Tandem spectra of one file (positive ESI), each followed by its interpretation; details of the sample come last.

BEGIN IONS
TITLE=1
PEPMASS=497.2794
497.2792 999 C28H43NaO4P+ (precursor)
441.2171 357 C24H35NaO4P+ (C4H8 lost)
318.7891 99
442.2221 88
363.7910 48
494.5597 42
336.8012 41
215.7937 35
408.7848 28
413.3257 26
385.1510 23
197.0824 23
END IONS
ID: Ion C28H43NaO4P+, likely [M+Na]+ of C28H43O4P; structure open. Class: Organic phosphoric acids and derivatives. Another ion of the same compound would help confirm this. Estimated probability 0.84. Retention 12.0 min.

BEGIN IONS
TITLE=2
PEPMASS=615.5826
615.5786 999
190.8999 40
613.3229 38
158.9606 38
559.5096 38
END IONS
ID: Composition C38H76N2NaO2+; not identified further. Another ion of the same compound would help confirm this. Retention 13.6 min.

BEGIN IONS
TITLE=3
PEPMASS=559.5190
559.5150 999 C34H68N2NaO2+ (precursor)
140.0709 43 C7H10NO2+
335.1782 38
END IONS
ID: Tentatively N-[2-(hexadecanoylamino)ethyl]hexadecanamide, CCCCCCCCCCCCCCCC(=O)NCCNC(=O)CCCCCCCCCCCCCCC or a related isomer (C34H68N2O2, [M+Na]+). Class: Fatty Acyls. Another ion of the same compound would help confirm this. Estimated probability 0.62. Retention 13.3 min.

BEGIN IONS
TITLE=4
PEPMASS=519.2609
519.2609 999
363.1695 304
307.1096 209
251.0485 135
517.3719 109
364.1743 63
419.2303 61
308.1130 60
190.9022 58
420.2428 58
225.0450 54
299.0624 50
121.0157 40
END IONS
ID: Tentatively Cc1c(C)c(S(=O)(=O)NC(N)=NCCCC(N)C(=O)OC(C)(C)C)c(C)c2c1OC(C)(C)CC2 (C24H40N4O5S, [M+Na]+). Another ion of the same compound would help confirm this. Estimated probability 0.52. Retention 12.0 min.

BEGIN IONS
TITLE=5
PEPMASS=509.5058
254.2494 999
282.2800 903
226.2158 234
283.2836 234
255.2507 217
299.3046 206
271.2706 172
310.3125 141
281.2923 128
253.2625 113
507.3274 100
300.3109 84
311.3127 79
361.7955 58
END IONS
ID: Ranked ion formulas (unconfirmed): C32H65N2O2+ (score 0.44, explains 43%). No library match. Retention 12.6 min.

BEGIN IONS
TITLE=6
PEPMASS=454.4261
270.3153 999 C18H40N+ (C10H16O3 lost)
166.1221 808 C10H16NO+
138.1272 726 C9H16N+
184.1328 425 C10H18NO2+
408.4195 261 C27H54NO+ (CH2O2 lost)
268.2990 242 C18H38N+ (C10H18O3 lost)
271.3183 214
436.4159 208 C28H54NO2+ (H2O lost)
121.0992 143
185.1364 90
167.1237 87
139.1314 86
85.1005 63 C6H13+
409.4260 62
END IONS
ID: Tentatively 10-(octadecylamino)-10-oxodecanoic acid, CCCCCCCCCCCCCCCCCCNC(=O)CCCCCCCCC(=O)O or a related isomer (C28H55NO3, [M+H]+). Class: Fatty Acyls. Estimated probability 0.52. Retention 11.4 min.
Structure candidates for C28H55NO3 [M+H]+, most likely first: 10-(octadecylamino)-10-oxodecanoic acid, CCCCCCCCCCCCCCCCCCNC(=O)CCCCCCCCC(=O)O, p=40%; not listed, p=60%

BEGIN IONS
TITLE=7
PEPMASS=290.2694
242.2476 999 C15H32NO+ (CH4O2 lost)
290.2704 320 C16H36NO3+ (precursor)
88.0743 226
243.2534 113
272.2575 63 C16H34NO2+ (H2O lost)
116.0705 43 C5H10NO2+ (C11H26O lost)
122.0808 40 C4H12NO3+ (C12H24 lost)
167.8547 37
END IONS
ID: Ion C16H36NO3+, likely [M+H]+ of C16H35NO3; structure open. Class: Organonitrogen compounds. Estimated probability 0.81. Retention 10.5 min.
Structure candidates for C16H35NO3 [M+H]+, most likely first: N,N-bis(2-hydroxyethyl)dodecan-1-amine oxide, CCCCCCCCCCCC[N+]([O-])(CCO)CCO, p=30%; not listed, p=70%

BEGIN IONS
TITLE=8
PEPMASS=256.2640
256.2626 999 C16H34NO+ (precursor)
88.0760 122 C4H10NO+ (C12H24 lost)
102.0903 99
116.1052 33
130.1227 22 C7H16NO+ (C9H18 lost)
95.0855 19 C7H11+ (C9H23NO lost)
172.1694 19 C10H22NO+ (C6H12 lost)
100.0727 13
END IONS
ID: Likely Palmitamide, CCCCCCCCCCCCCCCC(N)=O or a close isomer (C16H33NO, [M+H]+). Class: Fatty Acyls. Estimated probability 0.74. Retention 11.0 min.
Structure candidates for C16H33NO [M+H]+, most likely first: Palmitamide, CCCCCCCCCCCCCCCC(N)=O, p=38%; not listed, p=62%

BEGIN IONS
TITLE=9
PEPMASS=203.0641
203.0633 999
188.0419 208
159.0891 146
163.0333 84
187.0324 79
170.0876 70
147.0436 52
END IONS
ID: Tentative composition C11H11N2S+. This scan alone may not settle the call. Retention 10.3 min.

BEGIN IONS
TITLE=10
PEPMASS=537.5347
282.2793 999 C18H36NO+
283.2823 163
281.2967 161 C18H37N2+
299.3013 156
408.7874 129
336.8001 119
318.7951 104
363.7955 92
426.7955 91
355.0659 81
453.7898 75
471.7900 74
381.7911 65
309.8090 62
END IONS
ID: Tentatively N-[2-(hexadecanoylamino)ethyl]hexadecanamide, CCCCCCCCCCCCCCCC(=O)NCCNC(=O)CCCCCCCCCCCCCCC or a related isomer (C34H68N2O2, [M+H]+). Class: Fatty Acyls. Estimated probability 0.51. Retention 12.9 min.
Structure candidates for C34H68N2O2 [M+H]+, most likely first: N-[2-(hexadecanoylamino)ethyl]hexadecanamide, CCCCCCCCCCCCCCCC(=O)NCCNC(=O)CCCCCCCCCCCCCCC, p=37%; not listed, p=63%

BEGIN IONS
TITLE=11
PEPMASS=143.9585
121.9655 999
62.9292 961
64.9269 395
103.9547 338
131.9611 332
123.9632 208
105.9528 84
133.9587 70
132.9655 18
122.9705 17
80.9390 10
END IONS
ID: Likely inorganic or metal-containing ion. Estimated probability 0.80. Retention 12.9 min.

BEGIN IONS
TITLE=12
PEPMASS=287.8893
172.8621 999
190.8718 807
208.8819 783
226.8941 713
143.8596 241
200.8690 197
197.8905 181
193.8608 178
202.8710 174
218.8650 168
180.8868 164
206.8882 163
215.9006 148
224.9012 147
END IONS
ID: Likely inorganic or metal-containing ion. Estimated probability 0.80. Retention 6.5 min.

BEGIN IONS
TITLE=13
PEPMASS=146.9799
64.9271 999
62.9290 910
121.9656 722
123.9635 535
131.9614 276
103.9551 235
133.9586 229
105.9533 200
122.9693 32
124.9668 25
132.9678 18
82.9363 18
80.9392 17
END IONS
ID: Likely inorganic or metal-containing ion. Estimated probability 0.80. Retention 12.9 min.

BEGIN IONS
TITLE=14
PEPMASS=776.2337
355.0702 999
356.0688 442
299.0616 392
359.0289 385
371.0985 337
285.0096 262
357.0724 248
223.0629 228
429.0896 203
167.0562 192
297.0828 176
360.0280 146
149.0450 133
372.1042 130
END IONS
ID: Likely siloxane background ion. Estimated probability 0.95. Retention 11.8 min.

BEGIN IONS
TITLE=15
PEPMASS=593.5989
310.3109 999 C20H40NO+
327.3380 385 C20H43N2O+
311.3133 378
309.3270 159 C20H41N2+
338.3489 63
593.5937 62 C38H77N2O2+ (precursor)
312.3251 48 C20H42NO+
591.3800 46
328.3395 42
299.0591 38
END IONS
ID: Tentatively CCCCCCCCCCCCCCCCCC(=O)NCCNC(=O)CCCCCCCCCCCCCCCCC or a related isomer (C38H76N2O2, [M+H]+). Class: Fatty Acyls. Estimated probability 0.52. Retention 13.6 min.
Structure candidates for C38H76N2O2 [M+H]+, most likely first: CCCCCCCCCCCCCCCCCC(=O)NCCNC(=O)CCCCCCCCCCCCCCCCC, p=44%; not listed, p=56%

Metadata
Instrument: maXis
Run type: blank
Project: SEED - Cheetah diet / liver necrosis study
